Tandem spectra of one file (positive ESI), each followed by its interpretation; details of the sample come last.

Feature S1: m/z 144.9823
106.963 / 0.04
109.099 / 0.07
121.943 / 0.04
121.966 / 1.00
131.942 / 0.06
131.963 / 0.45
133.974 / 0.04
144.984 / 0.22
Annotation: Likely inorganic or metal-containing ion. Eluted at 3.6 min.

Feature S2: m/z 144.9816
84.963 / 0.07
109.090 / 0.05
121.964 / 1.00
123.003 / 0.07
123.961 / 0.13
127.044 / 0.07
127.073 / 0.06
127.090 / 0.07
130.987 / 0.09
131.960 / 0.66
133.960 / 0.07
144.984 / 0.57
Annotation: Likely inorganic or metal-containing ion. Eluted at 3.6 min.

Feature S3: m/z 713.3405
125.073 / 0.13
126.052 / 0.06
159.092 / 0.28 [C10H11N2+]
209.089 / 0.04
256.141 / 0.07
284.142 / 0.05
290.134 / 0.04
305.156 / 0.06
327.140 / 0.05
353.198 / 0.09
381.194 / 0.09
383.680 / 0.05
614.308 / 0.06 [C33H40N7O5+ (loss of C4H5NO2)]
642.305 / 0.10 [C34H40N7O6+ (loss of C3H5NO)]
643.306 / 0.06
685.348 / 0.24 [C36H45N8O6+ (loss of CO)]
686.351 / 0.07
713.337 / 1.00 [precursor]
Annotation: Best ion formula, uncertain: C37H45N8O7+. Eluted at 3.9 min.

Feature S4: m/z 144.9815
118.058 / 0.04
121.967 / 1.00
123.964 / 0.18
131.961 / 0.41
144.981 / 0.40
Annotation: Likely inorganic or metal-containing ion. Eluted at 4.3 min.

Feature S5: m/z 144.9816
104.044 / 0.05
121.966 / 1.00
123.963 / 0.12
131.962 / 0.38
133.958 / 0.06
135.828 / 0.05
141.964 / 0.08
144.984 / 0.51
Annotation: Likely inorganic or metal-containing ion. Eluted at 3.8 min.

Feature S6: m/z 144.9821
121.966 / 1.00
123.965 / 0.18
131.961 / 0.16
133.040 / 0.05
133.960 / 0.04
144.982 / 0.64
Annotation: Likely inorganic or metal-containing ion. Eluted at 4.2 min.

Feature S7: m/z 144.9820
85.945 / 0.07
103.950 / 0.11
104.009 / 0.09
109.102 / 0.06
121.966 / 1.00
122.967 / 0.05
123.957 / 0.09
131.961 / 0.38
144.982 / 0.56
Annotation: Likely inorganic or metal-containing ion. Eluted at 4.3 min.

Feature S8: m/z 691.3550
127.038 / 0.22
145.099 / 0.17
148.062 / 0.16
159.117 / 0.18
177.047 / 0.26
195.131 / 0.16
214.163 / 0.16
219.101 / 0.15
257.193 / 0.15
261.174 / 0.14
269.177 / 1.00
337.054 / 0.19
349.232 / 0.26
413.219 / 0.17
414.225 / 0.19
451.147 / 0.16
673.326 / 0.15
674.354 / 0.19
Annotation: Unknown. Eluted at 4.3 min.

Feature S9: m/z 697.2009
121.105 / 0.05
127.036 / 0.04
133.028 / 0.05 [C8H5O2+]
145.091 / 0.04
149.097 / 0.06
333.063 / 0.08 [C9H17O13+]
334.081 / 0.05
356.091 / 0.05
361.059 / 0.10 [C10H17O14+]
389.126 / 0.29 [C13H25O13+]
390.124 / 0.09
391.104 / 1.00
392.108 / 0.15
557.223 / 0.04
675.394 / 0.05
694.655 / 0.06
695.200 / 0.05
695.246 / 0.05
Annotation: Best ion formula, uncertain: C31H37O18+. Eluted at 3.7 min.

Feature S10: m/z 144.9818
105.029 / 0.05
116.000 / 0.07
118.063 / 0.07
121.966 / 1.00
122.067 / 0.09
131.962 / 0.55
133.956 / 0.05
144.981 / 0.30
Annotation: Likely inorganic or metal-containing ion. Eluted at 3.7 min.

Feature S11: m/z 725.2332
127.037 / 0.05
133.109 / 0.05
159.036 / 0.05
177.055 / 0.07 [C10H9O3+]
194.193 / 0.05
247.094 / 0.05 [C14H15O4+]
346.067 / 0.04
361.090 / 0.06 [C18H17O8+]
367.159 / 0.05 [C15H27O10+]
389.049 / 0.06 [C18H13O10+]
389.088 / 0.26 [C19H17O9+]
404.111 / 0.04
419.133 / 1.00 [C21H23O9+]
420.133 / 0.19
421.133 / 0.05 [C17H25O12+]
422.224 / 0.04
570.721 / 0.05
597.331 / 0.05
Annotation: Likely formula C33H40O18 ([M+H]+, ion C33H41O18+). This scan alone may not settle the call. Eluted at 4.0 min.
Possible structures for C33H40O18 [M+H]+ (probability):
0.09 Natsudaidain 3-(4-O-3-hydroxy-3-methylglutaroylglucoside), COc1ccc(-c2oc3c(OC)c(OC)c(OC)c(OC)c3c(=O)c2OC2OC(CO)C(OC(=O)CC(C)(O)CC(=O)O)C(O)C2O)cc1OC
0.04 COc1ccc(-c2oc3c(OC)c(OC)c(OC)c(OC)c3c(=O)c2OC2OC(COC(=O)CC(C)(O)CC(=O)O)C(O)C(O)C2O)cc1OC
0.87 something else

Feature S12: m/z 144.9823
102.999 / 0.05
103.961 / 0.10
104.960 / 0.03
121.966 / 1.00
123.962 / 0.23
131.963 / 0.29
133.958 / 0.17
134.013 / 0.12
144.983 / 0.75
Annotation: Likely inorganic or metal-containing ion. Eluted at 3.6 min.

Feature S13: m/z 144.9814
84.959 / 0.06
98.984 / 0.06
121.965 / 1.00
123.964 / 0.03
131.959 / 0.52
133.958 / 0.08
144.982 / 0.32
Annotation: Likely inorganic or metal-containing ion. Eluted at 4.3 min.

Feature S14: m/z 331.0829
135.031 / 0.03
149.058 / 0.03 [C9H9O2+]
151.041 / 0.03
158.999 / 0.04
159.045 / 0.03
169.014 / 0.03
173.128 / 0.03
245.056 / 0.04
261.127 / 0.03
268.178 / 0.03
273.041 / 0.10 [C14H9O6+ (loss of C3H6O)]
298.222 / 0.03
301.034 / 0.06 [C15H9O7+ (loss of C2H6)]
316.058 / 0.52
317.070 / 0.09
318.047 / 0.04
329.105 / 0.03
331.080 / 1.00 [precursor]
Annotation: Best ion formula, uncertain: C17H15O7+. Likely class: Flavonoids. Eluted at 4.2 min.

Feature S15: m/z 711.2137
79.053 / 0.12 [C6H7+]
105.034 / 0.11 [C7H5O+]
190.057 / 0.11
209.107 / 0.13
229.048 / 0.12 [C13H9O4+]
229.142 / 0.23 [C12H21O4+]
287.154 / 0.13
328.060 / 0.11
335.070 / 0.11
365.244 / 0.12 [C25H33O2+]
375.070 / 0.57 [C18H15O9+]
390.077 / 0.13
401.705 / 0.13
405.122 / 1.00 [C13H25O14+]
406.127 / 0.17
613.702 / 0.13
674.328 / 0.13
711.217 / 0.20 [precursor]
Annotation: Best ion formula, uncertain: C32H39O18+. Eluted at 3.7 min.

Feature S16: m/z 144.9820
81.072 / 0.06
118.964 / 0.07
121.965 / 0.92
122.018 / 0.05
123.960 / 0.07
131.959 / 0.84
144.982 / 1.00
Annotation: Likely inorganic or metal-containing ion. Eluted at 4.2 min.

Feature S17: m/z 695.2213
101.060 / 0.10 [C5H9O2+]
121.100 / 0.12 [C9H13+]
235.912 / 0.08
313.073 / 0.20
331.079 / 0.12 [C17H15O7+]
332.085 / 0.16
341.089 / 0.09
343.083 / 0.11 [C18H15O7+]
353.091 / 0.09 [C9H21O14+]
356.087 / 0.19
374.105 / 0.08
383.140 / 0.09
388.681 / 0.09
389.122 / 1.00 [C20H21O8+]
390.126 / 0.17
391.107 / 0.13 [C12H23O14+]
615.273 / 0.10
695.223 / 0.23 [precursor]
Annotation: Best ion formula, uncertain: C32H39O17+. Eluted at 3.8 min.

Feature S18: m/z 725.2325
303.050 / 0.04
328.061 / 0.03
343.083 / 0.03
361.098 / 0.10
389.087 / 0.50 [C19H17O9+]
390.090 / 0.09
404.081 / 0.05
404.111 / 0.11
419.136 / 1.00 [C14H27O14+]
420.090 / 0.04
420.141 / 0.14
421.143 / 0.03
725.231 / 0.08 [precursor]
Annotation: Tentatively Natsudaidain 3-(4-O-3-hydroxy-3-methylglutaroylglucoside), COc1ccc(-c2oc3c(OC)c(OC)c(OC)c(OC)c3c(=O)c2OC2OC(CO)C(OC(=O)CC(C)(O)CC(=O)O)C(O)C2O)cc1OC or a related isomer (C33H40O18, [M+H]+). Eluted at 4.1 min.
Possible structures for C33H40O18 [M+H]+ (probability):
0.43 Natsudaidain 3-(4-O-3-hydroxy-3-methylglutaroylglucoside), COc1ccc(-c2oc3c(OC)c(OC)c(OC)c(OC)c3c(=O)c2OC2OC(CO)C(OC(=O)CC(C)(O)CC(=O)O)C(O)C2O)cc1OC
0.36 COc1ccc(-c2oc3c(OC)c(OC)c(OC)c(OC)c3c(=O)c2OC2OC(COC(=O)CC(C)(O)CC(=O)O)C(O)C(O)C2O)cc1OC
0.21 something else

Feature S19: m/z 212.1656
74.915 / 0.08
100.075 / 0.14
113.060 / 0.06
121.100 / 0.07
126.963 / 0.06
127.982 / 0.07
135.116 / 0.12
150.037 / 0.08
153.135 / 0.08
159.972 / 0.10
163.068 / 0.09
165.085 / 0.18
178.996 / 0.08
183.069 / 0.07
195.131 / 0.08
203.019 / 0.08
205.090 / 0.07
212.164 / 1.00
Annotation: Best ion formula, uncertain: C12H22NO2+. Eluted at 4.0 min.

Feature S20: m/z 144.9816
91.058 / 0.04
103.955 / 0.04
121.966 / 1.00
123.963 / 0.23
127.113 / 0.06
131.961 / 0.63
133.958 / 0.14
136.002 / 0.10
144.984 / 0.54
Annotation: Likely inorganic or metal-containing ion. Eluted at 4.2 min.

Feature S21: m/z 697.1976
127.035 / 0.06
149.096 / 0.06 [C10H13O+]
157.112 / 0.06
177.057 / 0.07
189.169 / 0.06
261.150 / 0.06
262.046 / 0.07
301.030 / 0.07
307.101 / 0.07 [C12H19O9+]
331.086 / 0.08 [C10H19O12+]
333.062 / 0.11 [C16H13O8+]
334.073 / 0.09
361.059 / 0.14 [C10H17O14+]
389.124 / 0.40 [C20H21O8+]
391.104 / 1.00
392.104 / 0.22
425.084 / 0.06 [C22H17O9+]
585.212 / 0.07
Annotation: Best ion formula, uncertain: C31H37O18+. Eluted at 3.7 min.
Possible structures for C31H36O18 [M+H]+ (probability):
0.10 COc1cc(-c2oc3c(OC)c(O)c(OC)c(OC)c3c(=O)c2OC2OC(COC(=O)CC(C)(O)CC(=O)O)C(O)C(O)C2O)ccc1O
0.90 something else

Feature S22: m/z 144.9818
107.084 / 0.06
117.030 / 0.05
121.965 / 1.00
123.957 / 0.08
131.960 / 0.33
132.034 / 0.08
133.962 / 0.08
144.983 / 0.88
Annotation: Likely inorganic or metal-containing ion. Eluted at 3.7 min.

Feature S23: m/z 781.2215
109.023 / 0.04
127.041 / 0.12
145.049 / 0.08 [C6H9O4+]
168.004 / 0.03
169.015 / 0.04
245.046 / 0.06
271.079 / 0.04
272.079 / 0.04
273.035 / 0.04
301.034 / 0.07 [C15H9O7+]
316.058 / 0.39
316.100 / 0.04
317.064 / 0.07
331.082 / 1.00 [C17H15O7+]
332.089 / 0.14
590.215 / 0.03
680.318 / 0.05
781.220 / 0.49 [precursor]
Annotation: Best ion formula, uncertain: C35H41O20+. Eluted at 3.7 min.

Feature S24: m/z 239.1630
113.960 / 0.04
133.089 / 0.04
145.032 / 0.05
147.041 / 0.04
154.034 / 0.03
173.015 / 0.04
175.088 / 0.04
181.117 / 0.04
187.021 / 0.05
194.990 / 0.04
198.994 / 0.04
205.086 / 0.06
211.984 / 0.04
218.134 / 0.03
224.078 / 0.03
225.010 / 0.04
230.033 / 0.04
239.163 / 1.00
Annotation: The ion is C12H24NaO3+. Another ion of the same compound would help confirm this. Eluted at 4.3 min.

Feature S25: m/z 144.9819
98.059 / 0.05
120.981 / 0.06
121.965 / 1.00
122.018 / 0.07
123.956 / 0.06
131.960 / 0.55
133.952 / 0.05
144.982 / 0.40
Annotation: Likely inorganic or metal-containing ion. Eluted at 3.8 min.

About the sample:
Source: Citrus sinensis
Acquired on: maXis 4G
Sample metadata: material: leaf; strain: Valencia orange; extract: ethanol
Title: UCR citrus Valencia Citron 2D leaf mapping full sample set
